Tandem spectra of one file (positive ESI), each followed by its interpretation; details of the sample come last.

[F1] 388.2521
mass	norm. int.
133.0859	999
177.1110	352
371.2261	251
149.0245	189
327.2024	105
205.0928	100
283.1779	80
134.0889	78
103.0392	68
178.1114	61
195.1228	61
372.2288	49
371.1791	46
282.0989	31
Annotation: Likely Octaethylene glycol, OCCOCCOCCOCCOCCOCCOCCOCCO (C16H34O9, [M+NH4]+). Likely class: Organooxygen compounds. tR 2.7 min.
Structure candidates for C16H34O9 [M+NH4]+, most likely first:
Octaethylene glycol, OCCOCCOCCOCCOCCOCCOCCOCCO (0.86)
not listed (0.14)
Peak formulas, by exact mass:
m/z 371.2261 C16H35O9+
m/z 327.2024 C14H31O8+ (piece *OCCOCCOCCOCCOCCOCCOCCO)
m/z 195.1228 C8H19O5+ (piece *OCCOCCOCCOCCO)
m/z 177.1110 C8H17O4+ (piece *CCOCCOCCOCCO)
m/z 149.0245 C8H5O3+
m/z 133.0859 C6H13O3+ (piece *CCOCCOCCO)
m/z 103.0392 C4H7O3+

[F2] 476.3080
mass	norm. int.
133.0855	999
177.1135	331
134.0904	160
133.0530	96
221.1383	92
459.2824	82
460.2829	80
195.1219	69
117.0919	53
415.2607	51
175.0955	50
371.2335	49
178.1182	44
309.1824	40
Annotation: Likely decaethylene glycol, OCCOCCOCCOCCOCCOCCOCCOCCOCCOCCO (C20H42O11, [M+NH4]+). Likely class: Organooxygen compounds. tR 3.0 min.
Structure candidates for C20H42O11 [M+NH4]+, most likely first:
decaethylene glycol, OCCOCCOCCOCCOCCOCCOCCOCCOCCOCCO (0.82)
not listed (0.18)
Peak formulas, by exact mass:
m/z 459.2824 C20H43O11+
m/z 221.1383 C10H21O5+ (piece *CCOCCOCCOCCOCCO)
m/z 195.1219 C8H19O5+ (piece *OCCOCCOCCOCCO)
m/z 177.1135 C8H17O4+ (piece *CCOCCOCCOCCO)
m/z 175.0955 C8H15O4+
m/z 133.0855 C6H13O3+ (piece *CCOCCOCCO)
m/z 117.0919 C6H13O2+

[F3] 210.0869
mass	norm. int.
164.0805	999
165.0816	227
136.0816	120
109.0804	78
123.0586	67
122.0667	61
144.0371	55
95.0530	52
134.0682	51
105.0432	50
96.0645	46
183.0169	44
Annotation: Tentative composition C9H12N3O3+. This ion alone may not settle the call. tR 3.2 min.
Peak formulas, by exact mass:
m/z 164.0805 C8H10N3O+
m/z 105.0432 C6H5N2+

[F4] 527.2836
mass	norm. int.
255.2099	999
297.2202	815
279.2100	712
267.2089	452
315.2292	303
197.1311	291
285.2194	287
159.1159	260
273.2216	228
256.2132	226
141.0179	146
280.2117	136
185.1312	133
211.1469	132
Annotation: C27H43O10+; most likely C27H42O10 as [M+H]+. No structure assigned. Likely class: Steroids and steroid derivatives. tR 3.6 min.
Peak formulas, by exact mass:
m/z 315.2292 C21H31O2+
m/z 297.2202 C21H29O+
m/z 285.2194 C20H29O+
m/z 279.2100 C21H27+
m/z 273.2216 C19H29O+
m/z 267.2089 C20H27+
m/z 255.2099 C19H27+
m/z 211.1469 C16H19+
m/z 197.1311 C15H17+
m/z 185.1312 C14H17+
m/z 159.1159 C12H15+
m/z 141.0179 C6H5O4+

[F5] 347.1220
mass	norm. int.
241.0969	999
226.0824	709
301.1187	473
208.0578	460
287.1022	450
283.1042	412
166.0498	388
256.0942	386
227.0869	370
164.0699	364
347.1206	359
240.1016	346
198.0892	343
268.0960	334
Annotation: C17H19N2O6+; most likely C17H18N2O6 as [M+H]+. No structure assigned. tR 2.8 min.
Peak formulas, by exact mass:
m/z 347.1206 C17H19N2O6+ (precursor)
m/z 301.1187 C16H17N2O4+
m/z 287.1022 C15H15N2O4+
m/z 268.0960 C16H14NO3+
m/z 241.0969 C14H13N2O2+
m/z 240.1016 C15H14NO2+
m/z 166.0498 C8H8NO3+
m/z 164.0699 C9H10NO2+

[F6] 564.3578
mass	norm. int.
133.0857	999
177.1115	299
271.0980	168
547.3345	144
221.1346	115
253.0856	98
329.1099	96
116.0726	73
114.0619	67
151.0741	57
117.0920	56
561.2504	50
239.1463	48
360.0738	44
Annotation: Likely dodecaethylene glycol, OCCOCCOCCOCCOCCOCCOCCOCCOCCOCCOCCOCCO (C24H50O13, [M+NH4]+). Likely class: Organooxygen compounds. tR 3.2 min.
Structure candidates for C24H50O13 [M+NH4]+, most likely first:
dodecaethylene glycol, OCCOCCOCCOCCOCCOCCOCCOCCOCCOCCOCCOCCO (0.81)
not listed (0.19)
Peak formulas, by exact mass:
m/z 547.3345 C24H51O13+
m/z 271.0980 C16H15O4+
m/z 253.0856 C16H13O3+
m/z 239.1463 C10H23O6+ (piece *OCCOCCOCCOCCOCCO)
m/z 177.1115 C8H17O4+ (piece *CCOCCOCCOCCO)
m/z 151.0741 C9H11O2+
m/z 133.0857 C6H13O3+ (piece *CCOCCOCCO)
m/z 117.0920 C6H13O2+

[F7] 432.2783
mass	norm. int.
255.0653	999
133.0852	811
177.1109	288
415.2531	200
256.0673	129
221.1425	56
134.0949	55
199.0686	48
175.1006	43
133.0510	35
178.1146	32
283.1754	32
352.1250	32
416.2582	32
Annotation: Ion formula C18H42NO10+; adduct and structure open. Likely class: Organooxygen compounds. A better scan would help confirm this. tR 2.9 min.
Peak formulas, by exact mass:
m/z 415.2531 C18H39O10+
m/z 177.1109 C8H17O4+
m/z 133.0852 C6H13O3+

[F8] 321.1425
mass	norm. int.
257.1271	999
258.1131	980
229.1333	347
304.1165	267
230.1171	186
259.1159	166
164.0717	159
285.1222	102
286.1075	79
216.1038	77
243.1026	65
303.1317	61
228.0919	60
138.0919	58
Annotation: C16H21N2O5+; most likely C16H20N2O5 as [M+H]+. No structure assigned. tR 3.5 min.
Peak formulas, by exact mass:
m/z 304.1165 C16H18NO5+
m/z 303.1317 C16H19N2O4+
m/z 286.1075 C16H16NO4+
m/z 285.1222 C16H17N2O3+
m/z 258.1131 C15H16NO3+
m/z 257.1271 C15H17N2O2+
m/z 243.1026 C15H15O3+
m/z 230.1171 C14H16NO2+
m/z 229.1333 C14H17N2O+
m/z 164.0717 C9H10NO2+
m/z 138.0919 C8H12NO+

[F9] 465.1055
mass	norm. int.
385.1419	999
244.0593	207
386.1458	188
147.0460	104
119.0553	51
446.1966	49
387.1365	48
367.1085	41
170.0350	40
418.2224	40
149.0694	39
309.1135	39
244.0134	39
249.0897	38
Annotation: Tentative composition C24H24Cl2N2NaO2+. This ion alone may not settle the call. tR 2.4 min.
Peak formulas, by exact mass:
m/z 385.1419 C23H23ClN2Na+

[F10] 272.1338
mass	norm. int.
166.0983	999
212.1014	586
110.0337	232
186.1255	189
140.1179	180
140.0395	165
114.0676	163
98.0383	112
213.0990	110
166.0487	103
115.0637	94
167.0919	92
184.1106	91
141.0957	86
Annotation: No formula scored well. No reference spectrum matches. tR 0.5 min.

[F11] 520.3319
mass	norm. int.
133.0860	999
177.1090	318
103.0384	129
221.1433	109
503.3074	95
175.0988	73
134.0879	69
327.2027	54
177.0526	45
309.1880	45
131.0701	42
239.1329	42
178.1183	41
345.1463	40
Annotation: Likely undecaethylene glycol, OCCOCCOCCOCCOCCOCCOCCOCCOCCOCCOCCO (C22H46O12, [M+NH4]+). Likely class: Organooxygen compounds. tR 3.1 min.
Structure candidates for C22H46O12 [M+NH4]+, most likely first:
undecaethylene glycol, OCCOCCOCCOCCOCCOCCOCCOCCOCCOCCOCCO (0.83)
not listed (0.17)
Peak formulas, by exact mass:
m/z 503.3074 C22H47O12+
m/z 327.2027 C14H31O8+ (piece *OCCOCCOCCOCCOCCOCCOCCO)
m/z 177.0526 C10H9O3+
m/z 133.0860 C6H13O3+ (piece *CCOCCOCCO)
m/z 131.0701 C6H11O3+
m/z 103.0384 C4H7O3+

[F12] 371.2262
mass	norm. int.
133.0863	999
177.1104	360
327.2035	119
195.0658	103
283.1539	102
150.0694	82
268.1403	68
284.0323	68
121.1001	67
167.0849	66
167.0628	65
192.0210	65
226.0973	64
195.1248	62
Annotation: Tentative composition C16H35O9+. This ion alone may not settle the call. tR 2.7 min.
Peak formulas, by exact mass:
m/z 327.2035 C14H31O8+
m/z 283.1539 C15H23O5+
m/z 195.0658 C10H11O4+
m/z 177.1104 C8H17O4+
m/z 167.0849 C13H11+
m/z 133.0863 C6H13O3+
m/z 121.1001 C9H13+

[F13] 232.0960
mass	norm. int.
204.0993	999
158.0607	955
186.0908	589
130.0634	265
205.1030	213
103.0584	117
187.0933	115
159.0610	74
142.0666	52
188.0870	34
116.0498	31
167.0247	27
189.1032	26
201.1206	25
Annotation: Tentative composition C11H15NNaO3+. This ion alone may not settle the call. tR 3.3 min.
Peak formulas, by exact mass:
m/z 204.0993 C10H15NNaO2+
m/z 158.0607 C10H8NO+

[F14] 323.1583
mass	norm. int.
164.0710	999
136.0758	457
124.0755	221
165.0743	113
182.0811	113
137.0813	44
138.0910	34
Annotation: Tentative composition C16H23N2O5+. tR 3.1 min.
Peak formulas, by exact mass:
m/z 182.0811 C9H12NO3+
m/z 164.0710 C9H10NO2+
m/z 136.0758 C8H10NO+
m/z 124.0755 C7H10NO+

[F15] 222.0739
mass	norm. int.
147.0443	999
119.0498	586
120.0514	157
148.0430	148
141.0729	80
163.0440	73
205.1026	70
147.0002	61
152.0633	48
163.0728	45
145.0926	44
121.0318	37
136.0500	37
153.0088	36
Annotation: Tentative composition C11H12NO4+. A better scan would help confirm this. tR 2.4 min.
Peak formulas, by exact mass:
m/z 147.0443 C9H7O2+
m/z 119.0498 C8H7O+

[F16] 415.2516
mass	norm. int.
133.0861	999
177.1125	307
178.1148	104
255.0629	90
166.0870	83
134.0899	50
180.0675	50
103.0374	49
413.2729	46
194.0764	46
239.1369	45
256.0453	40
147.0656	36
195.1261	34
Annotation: Likely Nonaethylene glycol, OCCOCCOCCOCCOCCOCCOCCOCCOCCO (C18H38O10, [M+H]+). tR 2.9 min.
Structure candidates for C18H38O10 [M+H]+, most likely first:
Nonaethylene glycol, OCCOCCOCCOCCOCCOCCOCCOCCOCCO (0.78)
not listed (0.22)
Peak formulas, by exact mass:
m/z 177.1125 C8H17O4+ (piece *CCOCCOCCOCCO)
m/z 133.0861 C6H13O3+ (piece *CCOCCOCCO)
m/z 103.0374 C4H7O3+

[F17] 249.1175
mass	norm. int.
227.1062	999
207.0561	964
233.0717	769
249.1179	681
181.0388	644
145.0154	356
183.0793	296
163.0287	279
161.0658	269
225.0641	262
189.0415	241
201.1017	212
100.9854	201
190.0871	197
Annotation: No formula scored well. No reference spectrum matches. tR 3.0 min.

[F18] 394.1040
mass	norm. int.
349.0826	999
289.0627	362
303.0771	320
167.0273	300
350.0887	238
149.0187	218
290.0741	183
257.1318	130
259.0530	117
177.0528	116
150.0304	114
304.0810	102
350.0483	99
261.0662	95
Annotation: Neutral losses: CH3NO to 349.0826. Ranked ion formulas (unconfirmed): C15H19F3N3O4S+ (96% of fragment height). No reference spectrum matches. tR 3.4 min.

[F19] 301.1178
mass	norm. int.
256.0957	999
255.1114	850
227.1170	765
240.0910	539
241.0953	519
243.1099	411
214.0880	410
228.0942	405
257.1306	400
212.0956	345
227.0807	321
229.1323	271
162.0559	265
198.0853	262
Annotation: C16H17N2O4+; most likely C16H16N2O4 as [M+H]+. No structure assigned. tR 3.4 min.
Structure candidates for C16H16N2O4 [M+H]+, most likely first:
CCc1cc(=O)n(C)c2c1C(=O)C1=C(NC(O)C=C1C)C2=O (0.06)
C=CC1=C(C)C(=CC2=NC(=O)C(CCC(=O)O)=C2C)NC1=O (0.04)
not listed (0.90)
Peak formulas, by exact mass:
m/z 256.0957 C15H14NO3+
m/z 255.1114 C15H15N2O2+
m/z 241.0953 C14H13N2O2+
m/z 229.1323 C14H17N2O+
m/z 227.1170 C14H15N2O+
m/z 227.0807 C13H11N2O2+
m/z 214.0880 C13H12NO2+
m/z 162.0559 C9H8NO2+

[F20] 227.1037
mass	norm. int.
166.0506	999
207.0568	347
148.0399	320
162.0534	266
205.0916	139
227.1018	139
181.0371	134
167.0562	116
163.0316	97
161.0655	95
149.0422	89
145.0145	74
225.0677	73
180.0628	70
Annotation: Tentative composition C15H15O2+. A better scan would help confirm this. Some main peaks are unassigned, so the spectrum may be mixed. tR 2.9 min.

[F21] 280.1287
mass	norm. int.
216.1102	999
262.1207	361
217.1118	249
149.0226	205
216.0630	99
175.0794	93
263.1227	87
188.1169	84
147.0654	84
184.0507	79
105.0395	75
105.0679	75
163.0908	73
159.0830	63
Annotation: Likely asparaginyl-phenylalanine, NC(=O)CC(N)C(=O)NC(Cc1ccccc1)C(=O)O or a close isomer (C13H17N3O4, [M+H]+). Likely class: Carboxylic acids and derivatives. A better scan would help confirm this. tR 0.9 min.
Structure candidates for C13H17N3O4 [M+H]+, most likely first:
asparaginyl-phenylalanine, NC(=O)CC(N)C(=O)NC(Cc1ccccc1)C(=O)O (0.72)
not listed (0.28)
Peak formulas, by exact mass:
m/z 262.1207 C13H16N3O3+
m/z 188.1169 C11H14N3+
m/z 184.0507 C10H6N3O+
m/z 149.0226 C8H5O3+
m/z 147.0654 C6H11O4+

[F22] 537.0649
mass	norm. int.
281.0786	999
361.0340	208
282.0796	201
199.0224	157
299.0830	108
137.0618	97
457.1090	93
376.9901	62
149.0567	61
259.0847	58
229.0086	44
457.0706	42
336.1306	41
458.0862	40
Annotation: Tentative composition C21H22NaO13S+. A better scan would help confirm this. tR 3.4 min.
Peak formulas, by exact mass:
m/z 457.1090 C21H22NaO10+
m/z 457.0706 C20H18NaO11+
m/z 376.9901 C14H10NaO9S+
m/z 149.0567 C7H10NaO2+
m/z 137.0618 C5H13O2S+

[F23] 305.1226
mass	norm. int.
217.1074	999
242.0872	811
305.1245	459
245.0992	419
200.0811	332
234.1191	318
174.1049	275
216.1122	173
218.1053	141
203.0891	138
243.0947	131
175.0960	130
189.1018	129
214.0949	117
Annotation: C14H17N4O4+; most likely C14H16N4O4 as [M+H]+. No structure assigned. A better scan would help confirm this. tR 3.0 min.
Peak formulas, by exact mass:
m/z 305.1245 C14H17N4O4+ (precursor)
m/z 217.1074 C11H13N4O+
m/z 216.1122 C12H14N3O+
m/z 200.0811 C11H10N3O+
m/z 189.1018 C11H13N2O+

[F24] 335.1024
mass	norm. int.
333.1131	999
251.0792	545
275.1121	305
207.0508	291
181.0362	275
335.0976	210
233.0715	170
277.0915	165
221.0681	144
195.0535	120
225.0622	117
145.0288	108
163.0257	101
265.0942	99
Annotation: Tentative composition C19H20KO3+. This ion alone may not settle the call. Some main peaks are unassigned, so the spectrum may be mixed. tR 2.3 min.

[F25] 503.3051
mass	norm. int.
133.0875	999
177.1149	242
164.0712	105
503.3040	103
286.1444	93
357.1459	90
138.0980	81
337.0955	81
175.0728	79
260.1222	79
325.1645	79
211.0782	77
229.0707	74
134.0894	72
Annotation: Ion formula C22H47O12+; adduct and structure open. A better scan would help confirm this. Some main peaks are unassigned, so the spectrum may be mixed. tR 3.1 min.

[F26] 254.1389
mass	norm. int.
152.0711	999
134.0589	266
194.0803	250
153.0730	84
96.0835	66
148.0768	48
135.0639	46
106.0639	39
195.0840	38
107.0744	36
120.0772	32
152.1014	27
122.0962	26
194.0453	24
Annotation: C13H20NO4+; most likely C13H19NO4 as [M+H]+. No structure assigned. tR 3.6 min.
Peak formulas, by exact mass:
m/z 194.0803 C10H12NO3+
m/z 152.0711 C8H10NO2+
m/z 148.0768 C9H10NO+
m/z 134.0589 C8H8NO+

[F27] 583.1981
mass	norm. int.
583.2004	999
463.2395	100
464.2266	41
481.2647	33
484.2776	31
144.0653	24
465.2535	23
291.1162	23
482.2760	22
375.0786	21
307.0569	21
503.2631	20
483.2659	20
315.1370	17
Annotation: Tentative composition C26H40NaO9S2+. This ion alone may not settle the call. tR 2.9 min.
Peak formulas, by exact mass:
m/z 583.2004 C26H40NaO9S2+ (precursor)
m/z 503.2631 C26H40NaO8+
m/z 463.2395 C22H39O8S+
m/z 375.0786 C12H23O9S2+

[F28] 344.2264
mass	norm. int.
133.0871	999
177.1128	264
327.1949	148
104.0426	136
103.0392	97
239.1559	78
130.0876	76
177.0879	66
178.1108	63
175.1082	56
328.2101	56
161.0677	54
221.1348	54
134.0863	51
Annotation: Tentatively heptaethylene glycol, OCCOCCOCCOCCOCCOCCOCCO (C14H30O8, [M+NH4]+). tR 2.5 min.
Structure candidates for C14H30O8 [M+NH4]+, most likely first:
heptaethylene glycol, OCCOCCOCCOCCOCCOCCOCCO (0.58)
not listed (0.42)
Peak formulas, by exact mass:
m/z 177.1128 C8H17O4+
m/z 133.0871 C6H13O3+
m/z 103.0392 C4H7O3+

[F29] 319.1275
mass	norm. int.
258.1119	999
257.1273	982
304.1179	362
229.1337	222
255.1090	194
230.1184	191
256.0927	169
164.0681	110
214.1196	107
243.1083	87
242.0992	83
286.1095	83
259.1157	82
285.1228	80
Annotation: Likely metal adduct ion. tR 3.5 min.

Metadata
Source given for the study: animalia
Mass spectrometer: maXis
Preparation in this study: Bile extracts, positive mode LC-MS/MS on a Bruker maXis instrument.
Method: positive mode LC-MS/MS, maXis
Material: bile
Study: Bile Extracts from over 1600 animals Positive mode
Tags: Bile Acids, Animals, Bile Salts
MassIVE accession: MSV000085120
